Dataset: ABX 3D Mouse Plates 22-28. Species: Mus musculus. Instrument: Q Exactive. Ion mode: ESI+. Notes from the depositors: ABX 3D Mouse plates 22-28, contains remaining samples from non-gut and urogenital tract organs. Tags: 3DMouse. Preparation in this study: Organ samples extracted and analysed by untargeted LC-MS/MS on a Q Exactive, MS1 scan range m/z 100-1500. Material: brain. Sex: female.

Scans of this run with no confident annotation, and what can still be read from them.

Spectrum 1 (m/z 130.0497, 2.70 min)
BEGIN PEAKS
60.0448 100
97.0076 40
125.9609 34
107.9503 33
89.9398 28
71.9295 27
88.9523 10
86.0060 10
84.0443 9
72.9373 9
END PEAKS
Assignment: The ion is C5H8NO3+. Some main peaks are unassigned, so the spectrum may be mixed.

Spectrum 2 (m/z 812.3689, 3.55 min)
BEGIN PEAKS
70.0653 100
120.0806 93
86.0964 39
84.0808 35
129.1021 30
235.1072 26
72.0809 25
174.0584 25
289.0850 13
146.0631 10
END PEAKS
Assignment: By mass alone: 129.1021 C6H13N2O+, 120.0806 C8H10N+, 86.0964 C5H12N+, 84.0808 C5H10N+, 72.0809 C4H10N+, 70.0653 C4H8N+.

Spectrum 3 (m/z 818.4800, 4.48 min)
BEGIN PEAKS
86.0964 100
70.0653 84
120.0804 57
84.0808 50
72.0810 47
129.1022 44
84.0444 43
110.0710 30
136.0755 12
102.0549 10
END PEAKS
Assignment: By mass alone: 136.0755 C8H10NO+, 129.1022 C6H13N2O+, 120.0804 C8H10N+, 110.0710 C5H8N3+, 102.0549 C4H8NO2+, 86.0964 C5H12N+, 84.0808 C5H10N+, 84.0444 C4H6NO+, 72.0810 C4H10N+, 70.0653 C4H8N+.

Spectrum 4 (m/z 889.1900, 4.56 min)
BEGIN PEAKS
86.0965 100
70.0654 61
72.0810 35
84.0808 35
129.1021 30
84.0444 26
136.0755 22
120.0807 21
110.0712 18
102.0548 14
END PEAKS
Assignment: By mass alone: 136.0755 C8H10NO+, 129.1021 C6H13N2O+, 120.0807 C8H10N+, 110.0712 C5H8N3+, 102.0548 C4H8NO2+, 86.0965 C5H12N+, 84.0808 C5H10N+, 84.0444 C4H6NO+, 72.0810 C4H10N+, 70.0654 C4H8N+.

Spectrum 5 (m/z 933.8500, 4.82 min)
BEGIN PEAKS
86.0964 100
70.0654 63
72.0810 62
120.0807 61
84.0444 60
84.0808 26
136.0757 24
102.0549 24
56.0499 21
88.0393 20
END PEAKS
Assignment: By mass alone: 136.0757 C8H10NO+, 120.0807 C8H10N+, 102.0549 C4H8NO2+, 88.0393 C3H6NO2+, 86.0964 C5H12N+, 84.0808 C5H10N+, 84.0444 C4H6NO+, 72.0810 C4H10N+, 70.0654 C4H8N+, 56.0499 C3H6N+.

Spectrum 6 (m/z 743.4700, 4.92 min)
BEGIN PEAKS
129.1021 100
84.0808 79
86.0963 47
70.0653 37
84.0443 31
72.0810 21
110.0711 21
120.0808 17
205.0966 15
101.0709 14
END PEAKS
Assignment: By mass alone: 129.1021 C6H13N2O+, 120.0808 C8H10N+, 110.0711 C5H8N3+, 101.0709 C4H9N2O+, 86.0963 C5H12N+, 84.0808 C5H10N+, 84.0443 C4H6NO+, 72.0810 C4H10N+, 70.0653 C4H8N+.

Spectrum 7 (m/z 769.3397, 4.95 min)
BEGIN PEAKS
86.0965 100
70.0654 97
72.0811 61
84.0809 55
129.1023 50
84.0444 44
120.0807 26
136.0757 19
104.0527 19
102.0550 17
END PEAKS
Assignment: By mass alone: 136.0757 C8H10NO+, 129.1023 C6H13N2O+, 120.0807 C8H10N+, 102.0550 C4H8NO2+, 86.0965 C5H12N+, 84.0809 C5H10N+, 84.0444 C4H6NO+, 72.0811 C4H10N+, 70.0654 C4H8N+.

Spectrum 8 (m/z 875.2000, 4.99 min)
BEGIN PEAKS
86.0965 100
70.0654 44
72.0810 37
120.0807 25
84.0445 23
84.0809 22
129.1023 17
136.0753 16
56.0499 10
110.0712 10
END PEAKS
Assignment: By mass alone: 136.0753 C8H10NO+, 129.1023 C6H13N2O+, 120.0807 C8H10N+, 110.0712 C5H8N3+, 86.0965 C5H12N+, 84.0809 C5H10N+, 84.0445 C4H6NO+, 72.0810 C4H10N+, 70.0654 C4H8N+, 56.0499 C3H6N+.

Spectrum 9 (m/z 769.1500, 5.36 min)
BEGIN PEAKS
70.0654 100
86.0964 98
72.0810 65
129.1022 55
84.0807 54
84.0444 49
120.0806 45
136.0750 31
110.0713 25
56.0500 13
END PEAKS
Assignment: By mass alone: 129.1022 C6H13N2O+, 120.0806 C8H10N+, 110.0713 C5H8N3+, 86.0964 C5H12N+, 84.0807 C5H10N+, 84.0444 C4H6NO+, 72.0810 C4H10N+, 70.0654 C4H8N+, 56.0500 C3H6N+.

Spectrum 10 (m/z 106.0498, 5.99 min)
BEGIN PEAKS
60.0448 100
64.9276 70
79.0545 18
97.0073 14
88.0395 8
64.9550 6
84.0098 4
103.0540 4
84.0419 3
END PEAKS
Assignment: The ion is C3H8NO3+. Possibly formed in the source.

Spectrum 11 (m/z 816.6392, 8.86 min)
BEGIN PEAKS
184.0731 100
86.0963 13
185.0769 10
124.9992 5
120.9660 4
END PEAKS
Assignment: Tentatively the lipid PC 38:2 (C46H88NO8P, [M+H]+). What was isolated is the M+2 isotope of that ion.
